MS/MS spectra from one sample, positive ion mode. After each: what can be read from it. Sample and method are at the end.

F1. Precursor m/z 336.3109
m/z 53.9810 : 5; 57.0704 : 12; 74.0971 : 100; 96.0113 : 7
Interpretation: Best ion formula, uncertain: C18H42NO4+. Estimated probability 0.66. tR 8.8 min.
Assigned peaks: m/z 57.0704 C4H9+; m/z 74.0971 C4H12N+

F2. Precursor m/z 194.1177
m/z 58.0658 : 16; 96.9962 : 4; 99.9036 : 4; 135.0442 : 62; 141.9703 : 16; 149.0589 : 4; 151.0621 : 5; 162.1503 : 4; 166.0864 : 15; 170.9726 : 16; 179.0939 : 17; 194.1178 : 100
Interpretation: Likely formula C11H15NO2 ([M+H]+, ion C11H16NO2+). A better scan would help confirm this. Estimated probability 0.88. tR 8.8 min.
Assigned peaks: m/z 58.0658 C3H8N+; m/z 135.0442 C8H7O2+; m/z 166.0864 C9H12NO2+; m/z 179.0939 C10H13NO2+•; m/z 194.1178 precursor

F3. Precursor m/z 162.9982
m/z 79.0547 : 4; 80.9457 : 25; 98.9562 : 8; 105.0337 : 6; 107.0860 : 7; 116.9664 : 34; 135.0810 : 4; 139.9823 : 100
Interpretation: Likely inorganic or metal-containing ion. Estimated probability 0.80. tR 8.8 min.

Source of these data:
Source given for the study: environmental samples
MS platform: Q Exactive
Study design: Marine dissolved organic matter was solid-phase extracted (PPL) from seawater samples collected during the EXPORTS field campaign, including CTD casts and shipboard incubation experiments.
Method: LC-MS/MS positive mode, Q Exactive
Setting: CTD cast seawater
Material: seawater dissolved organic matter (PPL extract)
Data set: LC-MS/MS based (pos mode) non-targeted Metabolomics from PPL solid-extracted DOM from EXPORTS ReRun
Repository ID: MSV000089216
